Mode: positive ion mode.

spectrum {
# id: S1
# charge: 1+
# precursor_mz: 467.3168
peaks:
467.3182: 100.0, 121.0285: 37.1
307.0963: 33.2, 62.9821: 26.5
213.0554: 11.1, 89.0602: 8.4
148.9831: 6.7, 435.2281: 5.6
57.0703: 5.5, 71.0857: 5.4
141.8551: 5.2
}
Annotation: Fragments with one fitting formula: 89.0602 C4H9O2+, 71.0857 C5H11+, 57.0703 C4H9+. Commonly read as 89.0602 (polyethylene glycol unit), though other structures fit. RT 597 s.

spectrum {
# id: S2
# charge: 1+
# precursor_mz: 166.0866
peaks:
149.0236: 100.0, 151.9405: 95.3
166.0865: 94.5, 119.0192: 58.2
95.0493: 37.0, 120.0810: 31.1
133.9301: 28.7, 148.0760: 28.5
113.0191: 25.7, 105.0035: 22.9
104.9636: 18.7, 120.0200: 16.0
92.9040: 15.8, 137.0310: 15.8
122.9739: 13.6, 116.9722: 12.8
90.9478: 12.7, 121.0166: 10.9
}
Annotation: C9H12NO2+; most likely C9H11NO2 as [M+H]+. No structure assigned. Some main peaks are unassigned, so the spectrum may be mixed. RT 598 s.

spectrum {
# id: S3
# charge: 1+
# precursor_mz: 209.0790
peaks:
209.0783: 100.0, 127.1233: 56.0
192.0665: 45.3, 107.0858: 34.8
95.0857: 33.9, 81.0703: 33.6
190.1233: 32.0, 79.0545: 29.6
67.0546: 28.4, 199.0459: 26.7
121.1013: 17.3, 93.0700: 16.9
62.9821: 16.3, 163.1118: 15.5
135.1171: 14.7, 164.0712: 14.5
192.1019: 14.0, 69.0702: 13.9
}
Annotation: Fragments with one fitting formula: 121.1013 C9H13+, 107.0858 C8H11+, 95.0857 C7H11+, 93.0700 C7H9+, 81.0703 C6H9+, 79.0545 C6H7+, 69.0702 C5H9+, 67.0546 C5H7+. RT 598 s.

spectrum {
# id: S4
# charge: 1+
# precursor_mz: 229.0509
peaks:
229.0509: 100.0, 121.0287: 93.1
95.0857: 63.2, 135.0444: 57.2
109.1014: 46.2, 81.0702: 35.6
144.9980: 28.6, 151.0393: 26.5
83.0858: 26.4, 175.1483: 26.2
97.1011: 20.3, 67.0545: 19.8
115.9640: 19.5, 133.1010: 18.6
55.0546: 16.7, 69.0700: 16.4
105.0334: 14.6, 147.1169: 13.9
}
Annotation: Fragments with one fitting formula: 133.1010 C10H13+. RT 599 s.

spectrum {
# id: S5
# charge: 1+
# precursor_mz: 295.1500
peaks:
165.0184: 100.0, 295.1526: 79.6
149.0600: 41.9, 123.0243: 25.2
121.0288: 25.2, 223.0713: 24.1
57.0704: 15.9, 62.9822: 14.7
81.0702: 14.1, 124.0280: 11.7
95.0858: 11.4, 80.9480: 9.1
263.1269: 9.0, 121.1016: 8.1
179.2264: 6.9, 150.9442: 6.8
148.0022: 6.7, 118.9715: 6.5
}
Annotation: Fragments with one fitting formula: 95.0858 C7H11+, 81.0702 C6H9+, 57.0704 C4H9+. RT 599 s.

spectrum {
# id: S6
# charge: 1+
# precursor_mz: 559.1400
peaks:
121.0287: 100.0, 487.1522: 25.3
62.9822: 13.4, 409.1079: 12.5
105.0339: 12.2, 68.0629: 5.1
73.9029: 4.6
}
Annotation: Ranked ion formulas (unconfirmed): C34H23O8+, score 0.14. RT 599 s.

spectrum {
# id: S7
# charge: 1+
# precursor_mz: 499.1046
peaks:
121.0286: 100.0, 427.1203: 41.6 <C26H19O6+ (C2O3 lost)>
409.1084: 37.8 <C26H17O5+ (C2H2O4 lost)>, 333.0764: 22.8 <C20H13O5+>
62.9821: 12.7, 80.9483: 4.6
89.0597: 4.5, 111.0581: 3.4
}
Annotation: C28H19O9+; most likely C28H18O9 as [M+H]+. No structure assigned. RT 599 s.

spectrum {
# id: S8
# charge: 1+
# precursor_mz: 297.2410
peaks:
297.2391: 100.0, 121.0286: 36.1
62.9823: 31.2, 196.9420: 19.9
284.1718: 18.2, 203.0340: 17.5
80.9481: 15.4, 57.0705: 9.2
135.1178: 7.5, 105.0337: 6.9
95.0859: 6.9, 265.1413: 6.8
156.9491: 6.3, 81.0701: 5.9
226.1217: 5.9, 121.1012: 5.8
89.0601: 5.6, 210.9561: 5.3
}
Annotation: Fragments with one fitting formula: 121.1012 C9H13+, 95.0859 C7H11+, 89.0601 C4H9O2+, 81.0701 C6H9+, 57.0705 C4H9+. Commonly read as 89.0601 (polyethylene glycol unit), though other structures fit. RT 599 s.

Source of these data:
Instrument: Q Exactive
Run type: blank
Method: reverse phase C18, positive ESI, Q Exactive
Title: ABX 3D Mouse Plates 1-16
Keywords: 3DMouse
Repository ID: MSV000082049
